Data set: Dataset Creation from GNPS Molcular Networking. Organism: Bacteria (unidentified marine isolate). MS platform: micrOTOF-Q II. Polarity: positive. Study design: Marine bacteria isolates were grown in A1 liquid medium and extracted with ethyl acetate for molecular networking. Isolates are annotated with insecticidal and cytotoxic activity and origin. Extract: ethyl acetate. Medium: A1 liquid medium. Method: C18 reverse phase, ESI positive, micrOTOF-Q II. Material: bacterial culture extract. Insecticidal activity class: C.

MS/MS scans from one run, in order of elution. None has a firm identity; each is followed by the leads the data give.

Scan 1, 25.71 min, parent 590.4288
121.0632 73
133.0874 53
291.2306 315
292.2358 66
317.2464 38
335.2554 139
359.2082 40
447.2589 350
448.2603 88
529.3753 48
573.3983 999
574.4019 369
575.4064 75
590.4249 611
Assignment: Best ion formula, uncertain: C31H60NO9+. Estimated probability 0.57.
Candidates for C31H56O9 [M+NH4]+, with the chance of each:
- CCCCCCCCCc1ccc(OCCOCCOCCOCCOCCOCCOCCOCCO)cc1: 0.13
- CCCCCCC(C)(C)c1ccc(OCCOCCOCCOCCOCCOCCOCCOCCO)cc1: 0.07
- not listed: 0.80
Assigned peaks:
- 121.0632 = C8H9O+
- 291.2306 = C19H31O2+
- 447.2589 = C22H39O9+
- 529.3753 = C29H53O8+ (loss of C2H7NO)
- 573.3983 = C31H57O9+ (loss of NH3)
- 590.4249 = C31H60NO9+ precursor

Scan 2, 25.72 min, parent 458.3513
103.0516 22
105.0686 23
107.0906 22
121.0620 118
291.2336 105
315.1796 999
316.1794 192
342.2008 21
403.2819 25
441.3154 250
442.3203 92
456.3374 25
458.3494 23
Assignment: Likely formula C25H44O6 ([M+NH4]+, ion C25H48NO6+). Estimated probability 0.90.
Candidates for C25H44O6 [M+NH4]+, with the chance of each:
- CCCCCCC(C)(C)c1ccc(OCCOCCOCCOCCOCCO)cc1: 0.26
- CCCCCCCCCc1ccc(OCCOCCOCCOCCOCCO)cc1: 0.11
- CCCCCC(C)(CC)c1ccc(OCCOCCOCCOCCOCCO)cc1: 0.04
- not listed: 0.59
Assigned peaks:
- 315.1796 = C16H27O6+
- 441.3154 = C25H45O6+ (loss of NH3)
- 458.3494 = C25H48NO6+ precursor

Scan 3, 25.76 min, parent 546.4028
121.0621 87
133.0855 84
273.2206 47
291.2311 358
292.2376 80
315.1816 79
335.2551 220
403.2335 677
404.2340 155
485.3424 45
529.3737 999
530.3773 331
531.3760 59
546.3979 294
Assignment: Likely formula C29H52O8 ([M+NH4]+, ion C29H56NO8+). Likely class: Benzene and substituted derivatives. Estimated probability 0.89.
Candidates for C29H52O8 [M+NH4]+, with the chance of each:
- CCCCCCC(C)(C)c1ccc(OCCOCCOCCOCCOCCOCCOCCO)cc1: 0.08
- CCCCCCCCCc1ccc(OCCOCCOCCOCCOCCOCCOCCO)cc1: 0.05
- not listed: 0.87
Assigned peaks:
- 273.2206 = C19H29O+
- 291.2311 = C19H31O2+
- 315.1816 = C16H27O6+
- 403.2335 = C20H35O8+
- 485.3424 = C27H49O7+ (loss of C2H7NO)
- 529.3737 = C29H53O8+ (loss of NH3)
- 546.3979 = C29H56NO8+ precursor

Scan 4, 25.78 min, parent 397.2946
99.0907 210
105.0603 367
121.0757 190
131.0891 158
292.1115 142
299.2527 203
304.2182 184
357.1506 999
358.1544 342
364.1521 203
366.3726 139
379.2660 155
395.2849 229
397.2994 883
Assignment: Small ions: 99.0907 C5H11N2+. No formula scored well. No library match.

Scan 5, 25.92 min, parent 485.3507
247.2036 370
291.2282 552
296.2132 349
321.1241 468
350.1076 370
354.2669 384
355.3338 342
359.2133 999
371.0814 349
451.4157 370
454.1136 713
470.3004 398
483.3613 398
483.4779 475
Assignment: Best ion formula, uncertain: C27H49O7+. Another ion of the same compound would help confirm this. Much of the strong signal is not assigned to this ion.

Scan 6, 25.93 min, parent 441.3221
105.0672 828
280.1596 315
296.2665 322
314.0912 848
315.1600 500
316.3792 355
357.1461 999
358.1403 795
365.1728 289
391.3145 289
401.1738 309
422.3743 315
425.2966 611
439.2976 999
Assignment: Best ion formula, uncertain: C25H45O6+. Another ion of the same compound would help confirm this. Much of the strong signal is not assigned to this ion.

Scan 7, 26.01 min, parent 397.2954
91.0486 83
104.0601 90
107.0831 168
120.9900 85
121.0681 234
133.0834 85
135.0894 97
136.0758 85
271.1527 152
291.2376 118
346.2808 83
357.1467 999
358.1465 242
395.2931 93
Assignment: Composition C23H41O5+; not identified further. Another ion of the same compound would help confirm this. Much of the strong signal is not assigned to this ion.

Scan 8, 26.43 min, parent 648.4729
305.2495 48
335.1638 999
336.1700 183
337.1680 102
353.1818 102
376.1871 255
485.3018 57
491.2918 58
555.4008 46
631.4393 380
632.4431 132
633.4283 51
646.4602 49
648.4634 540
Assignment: Likely formula C34H62O10 ([M+NH4]+, ion C34H66NO10+). A better scan would help confirm this. Estimated probability 0.71.
Candidates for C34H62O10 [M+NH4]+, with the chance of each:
- CCCCCCCCCCc1ccc(OCCOCCOCCOCCOCCOCCOCCOCCOCCO)cc1 (in silico): 0.12
- CCC(C)(C)c1ccc(OCCOCCOCCOCCOCCOCCOCCOCCOCCO)c(C(C)(C)CC)c1: 0.05
- not listed: 0.83
Assigned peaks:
- 305.2495 = C20H33O2+
- 335.1638 = C22H23O3+
- 631.4393 = C34H63O10+ (loss of NH3)

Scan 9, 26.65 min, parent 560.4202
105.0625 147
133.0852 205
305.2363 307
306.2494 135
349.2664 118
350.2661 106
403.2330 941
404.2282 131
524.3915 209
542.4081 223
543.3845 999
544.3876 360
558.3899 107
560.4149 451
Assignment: Best ion formula, uncertain: C30H58NO8+. A better scan would help confirm this. Estimated probability 0.58.
Assigned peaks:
- 403.2330 = C20H35O8+
- 404.2282 = C19H34NO8+
- 524.3915 = C30H54NO6+ (loss of 2 H2O)
- 542.4081 = C30H56NO7+ (loss of H2O)
- 543.3845 = C30H55O8+ (loss of NH3)
- 560.4149 = C30H58NO8+ precursor

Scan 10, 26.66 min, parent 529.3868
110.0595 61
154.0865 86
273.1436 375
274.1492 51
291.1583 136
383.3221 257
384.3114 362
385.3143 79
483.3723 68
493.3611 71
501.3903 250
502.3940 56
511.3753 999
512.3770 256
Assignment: Mass differences fit H2O to 511.3753, CO to 501.3903. Ranked ion formulas (unconfirmed): C28H53N2O7+, score 0.41. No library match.

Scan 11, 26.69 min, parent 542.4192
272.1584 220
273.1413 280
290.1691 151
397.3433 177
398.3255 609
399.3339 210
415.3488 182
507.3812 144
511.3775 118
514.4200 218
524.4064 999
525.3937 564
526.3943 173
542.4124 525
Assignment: Mass differences fit NH3 to 525.3937, H2O to 524.4064, CO to 514.4200, H2O + NH3 to 507.3812. No formula scored well. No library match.

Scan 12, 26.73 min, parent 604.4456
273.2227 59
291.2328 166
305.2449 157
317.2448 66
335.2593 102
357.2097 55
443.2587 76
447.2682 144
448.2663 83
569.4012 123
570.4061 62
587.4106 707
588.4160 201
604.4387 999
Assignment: Likely formula C32H58O9 ([M+NH4]+, ion C32H62NO9+). Estimated probability 0.85.
Assigned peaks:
- 273.2227 = C19H29O+
- 291.2328 = C19H31O2+
- 305.2449 = C20H33O2+
- 317.2448 = C21H33O2+
- 357.2097 = C15H33O9+
- 569.4012 = C32H57O8+ (loss of H2O + NH3)
- 587.4106 = C32H59O9+ (loss of NH3)
- 604.4387 = C32H62NO9+ precursor

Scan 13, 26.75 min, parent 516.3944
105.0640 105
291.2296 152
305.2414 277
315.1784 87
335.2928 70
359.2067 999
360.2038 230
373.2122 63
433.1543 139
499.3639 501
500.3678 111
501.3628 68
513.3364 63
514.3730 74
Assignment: Best ion formula, uncertain: C28H54NO7+. A better scan would help confirm this. Estimated probability 0.66.
Assigned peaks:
- 315.1784 = C16H27O6+
- 335.2928 = C22H39O2+
- 359.2067 = C18H31O7+
- 360.2038 = C17H30NO7+
- 499.3639 = C28H51O7+ (loss of NH3)

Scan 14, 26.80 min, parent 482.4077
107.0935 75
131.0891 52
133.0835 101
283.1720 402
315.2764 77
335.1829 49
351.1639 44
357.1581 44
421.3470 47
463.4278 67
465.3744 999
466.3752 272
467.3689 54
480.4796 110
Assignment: Best ion formula, uncertain: C25H56NO7+. This spectrum alone may not be enough to confirm it. Estimated probability 0.66.
Candidates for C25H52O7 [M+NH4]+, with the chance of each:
- CCCCCCCCCCCCCOCCOCCOCCOCCOCCOCCO: 0.16
- CCCCCCCCCCCC(C)OCCOCCOCCOCCOCCOCCO (in silico): 0.06
- not listed: 0.78
Assigned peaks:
- 283.1720 = C12H27O7+
- 421.3470 = C23H49O6+ (loss of C2H7NO)
- 465.3744 = C25H53O7+ (loss of NH3)

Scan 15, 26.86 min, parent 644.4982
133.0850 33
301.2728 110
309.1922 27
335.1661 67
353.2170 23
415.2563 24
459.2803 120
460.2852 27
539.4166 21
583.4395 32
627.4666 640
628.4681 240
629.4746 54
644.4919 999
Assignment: Likely formula C32H66O11 ([M+NH4]+, ion C32H70NO11+). Estimated probability 0.77.
Candidates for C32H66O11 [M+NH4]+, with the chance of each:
- CCCCCCCCCCCCOCCOCCOCCOCCOCCOCCOCCOCCOCCOCCO: 0.49
- not listed: 0.51
Assigned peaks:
- 133.0850 = C6H13O3+
- 301.2728 = C18H37O3+
- 459.2803 = C20H43O11+
- 583.4395 = C30H63O10+ (loss of C2H7NO)
- 627.4666 = C32H67O11+ (loss of NH3)
- 644.4919 = C32H70NO11+ precursor

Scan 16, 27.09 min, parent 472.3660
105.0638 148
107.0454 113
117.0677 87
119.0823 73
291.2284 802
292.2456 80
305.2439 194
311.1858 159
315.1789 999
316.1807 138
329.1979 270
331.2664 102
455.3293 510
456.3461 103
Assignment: Likely formula C26H46O6 ([M+NH4]+, ion C26H50NO6+). Estimated probability 0.73.
Assigned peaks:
- 117.0677 = C9H9+
- 292.2456 = C15H34NO4+
- 315.1789 = C16H27O6+
- 329.1979 = C17H29O6+
- 455.3293 = C26H47O6+ (loss of NH3)

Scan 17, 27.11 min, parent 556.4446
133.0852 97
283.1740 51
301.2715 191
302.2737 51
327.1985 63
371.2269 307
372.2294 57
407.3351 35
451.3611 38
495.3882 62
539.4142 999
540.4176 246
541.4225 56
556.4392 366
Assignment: [M+NH4]+ of C28H58O9; a weak lead is Octaethylene glycol monododecyl ether, CCCCCCCCCCCCOCCOCCOCCOCCOCCOCCOCCOCCO or something close to it. Likely class: Organooxygen compounds. Estimated probability 0.69.
Candidates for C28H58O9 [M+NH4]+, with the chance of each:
- Octaethylene glycol monododecyl ether, CCCCCCCCCCCCOCCOCCOCCOCCOCCOCCOCCOCCO: 0.69
- not listed: 0.31
Assigned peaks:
- 133.0852 = C6H13O3+
- 283.1740 = C12H27O7+
- 301.2715 = C18H37O3+
- 327.1985 = C14H31O8+
- 371.2269 = C16H35O9+
- 495.3882 = C26H55O8+ (loss of C2H7NO)
- 539.4142 = C28H59O9+ (loss of NH3)
- 556.4392 = C28H62NO9+ precursor

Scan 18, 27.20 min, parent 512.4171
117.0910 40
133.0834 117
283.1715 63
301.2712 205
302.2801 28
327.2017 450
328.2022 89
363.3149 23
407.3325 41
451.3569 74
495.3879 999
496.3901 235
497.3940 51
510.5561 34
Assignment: [M+NH4]+ of C26H54O8; a weak lead is Dodecylheptaglycol, CCCCCCCCCCCCOCCOCCOCCOCCOCCOCCOCCO or something close to it. Likely class: Organooxygen compounds. Estimated probability 0.60.
Candidates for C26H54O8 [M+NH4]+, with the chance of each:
- Dodecylheptaglycol, CCCCCCCCCCCCOCCOCCOCCOCCOCCOCCOCCO: 0.60
- not listed: 0.40
Assigned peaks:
- 133.0834 = C6H13O3+
- 283.1715 = C12H27O7+
- 327.2017 = C14H31O8+
- 407.3325 = C22H47O6+
- 451.3569 = C24H51O7+ (loss of C2H7NO)
- 495.3879 = C26H55O8+ (loss of NH3)

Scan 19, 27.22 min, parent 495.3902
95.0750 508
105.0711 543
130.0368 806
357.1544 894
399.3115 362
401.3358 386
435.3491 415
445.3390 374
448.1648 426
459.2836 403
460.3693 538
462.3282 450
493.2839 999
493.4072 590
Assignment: Composition C26H55O8+; not identified further. Another ion of the same compound would help confirm this. Much of the strong signal is not assigned to this ion.

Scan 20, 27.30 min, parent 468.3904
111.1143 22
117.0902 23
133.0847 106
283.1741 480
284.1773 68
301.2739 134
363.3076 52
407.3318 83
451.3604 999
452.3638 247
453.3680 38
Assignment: [M+NH4]+ of C24H50O7; a weak lead is Hexaethylene glycol monododecyl ether, CCCCCCCCCCCCOCCOCCOCCOCCOCCOCCO or something close to it. Likely class: Organooxygen compounds. Estimated probability 0.68.
Candidates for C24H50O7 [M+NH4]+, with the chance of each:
- Hexaethylene glycol monododecyl ether, CCCCCCCCCCCCOCCOCCOCCOCCOCCOCCO: 0.68
- not listed: 0.32
Assigned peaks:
- 283.1741 = C12H27O7+
- 363.3076 = C20H43O5+
- 407.3318 = C22H47O6+ (loss of C2H7NO)
- 451.3604 = C24H51O7+ (loss of NH3)

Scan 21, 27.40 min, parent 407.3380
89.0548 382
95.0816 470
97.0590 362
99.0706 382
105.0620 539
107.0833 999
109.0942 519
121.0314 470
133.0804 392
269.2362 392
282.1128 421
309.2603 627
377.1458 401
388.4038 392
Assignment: Composition C22H47O6+; not identified further. Another ion of the same compound would help confirm this. Much of the strong signal is not assigned to this ion.

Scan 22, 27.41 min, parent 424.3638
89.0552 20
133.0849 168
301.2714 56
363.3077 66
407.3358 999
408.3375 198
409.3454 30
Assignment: [M+NH4]+ of C22H46O6; a weak lead is Laureth-5, CCCCCCCCCCCCOCCOCCOCCOCCOCCO or something close to it. Likely class: Organooxygen compounds. Estimated probability 0.67.
Candidates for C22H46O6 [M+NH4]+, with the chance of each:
- Laureth-5, CCCCCCCCCCCCOCCOCCOCCOCCOCCO: 0.67
- CC(C)CCCCCCCCCOCCOCCOCCOCCOCCO: 0.04
- CCCCCC(C)CCCCCOCCOCCOCCOCCOCCO: 0.03
- CCCCCCC(C)CCCCOCCOCCOCCOCCOCCO: 0.03
- not listed: 0.23
Assigned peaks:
- 363.3077 = C20H43O5+ (loss of C2H7NO)
- 407.3358 = C22H47O6+ (loss of NH3)

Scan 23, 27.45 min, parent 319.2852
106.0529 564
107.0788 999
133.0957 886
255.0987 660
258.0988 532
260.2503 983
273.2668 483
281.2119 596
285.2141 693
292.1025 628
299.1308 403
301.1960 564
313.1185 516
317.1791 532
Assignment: Composition C18H39O4+; not identified further. Another ion of the same compound would help confirm this. Much of the strong signal is not assigned to this ion.

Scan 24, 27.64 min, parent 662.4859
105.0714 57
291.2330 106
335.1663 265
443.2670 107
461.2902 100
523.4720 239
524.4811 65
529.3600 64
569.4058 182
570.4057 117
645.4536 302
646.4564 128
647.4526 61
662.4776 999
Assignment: Best ion formula, uncertain: C35H68NO10+. A better scan would help confirm this. Estimated probability 0.80.
Assigned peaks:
- 291.2330 = C19H31O2+
- 523.4720 = C33H63O4+
- 569.4058 = C32H57O8+ (loss of C3H11NO2)
- 645.4536 = C35H65O10+ (loss of NH3)
- 662.4776 = C35H68NO10+ precursor

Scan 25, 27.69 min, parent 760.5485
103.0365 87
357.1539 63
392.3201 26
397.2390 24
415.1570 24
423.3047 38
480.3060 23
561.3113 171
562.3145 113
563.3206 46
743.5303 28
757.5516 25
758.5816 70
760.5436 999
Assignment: No formula scored well. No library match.

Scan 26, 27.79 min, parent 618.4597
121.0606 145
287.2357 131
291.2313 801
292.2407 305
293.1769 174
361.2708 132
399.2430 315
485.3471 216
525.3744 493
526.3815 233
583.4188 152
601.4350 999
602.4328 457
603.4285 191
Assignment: Best ion formula, uncertain: C33H64NO9+. Estimated probability 0.82.
Assigned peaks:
- 287.2357 = C20H31O+
- 291.2313 = C19H31O2+
- 485.3471 = C27H49O7+
- 525.3744 = C30H53O7+ (loss of C3H11NO2)
- 583.4188 = C33H59O8+ (loss of H2O + NH3)
- 601.4350 = C33H61O9+ (loss of NH3)

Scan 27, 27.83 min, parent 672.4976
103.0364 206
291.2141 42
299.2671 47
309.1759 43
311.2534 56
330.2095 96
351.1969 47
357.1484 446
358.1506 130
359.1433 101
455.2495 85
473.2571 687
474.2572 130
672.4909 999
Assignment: Ranked ion formulas (unconfirmed): C39H66N3O6+, score 0.11. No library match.

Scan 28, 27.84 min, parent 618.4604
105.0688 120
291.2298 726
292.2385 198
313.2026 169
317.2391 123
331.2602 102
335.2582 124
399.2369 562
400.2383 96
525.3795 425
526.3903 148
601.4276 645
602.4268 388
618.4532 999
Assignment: Best ion formula, uncertain: C33H64NO9+. Estimated probability 0.82.
Assigned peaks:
- 105.0688 = C8H9+
- 291.2298 = C19H31O2+
- 331.2602 = C22H35O2+
- 335.2582 = C21H35O3+
- 525.3795 = C30H53O7+ (loss of C3H11NO2)
- 526.3903 = C26H56NO9+ (loss of C7H8)
- 601.4276 = C33H61O9+ (loss of NH3)
- 602.4268 = C32H60NO9+ (loss of CH4)
- 618.4532 = C33H64NO9+ precursor

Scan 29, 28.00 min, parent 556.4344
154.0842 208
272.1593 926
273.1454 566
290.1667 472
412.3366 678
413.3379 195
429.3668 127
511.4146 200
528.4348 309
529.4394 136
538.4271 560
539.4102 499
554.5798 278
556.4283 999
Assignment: Mass differences fit CO to 528.4348, CH3NO to 511.4146. No formula scored well. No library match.
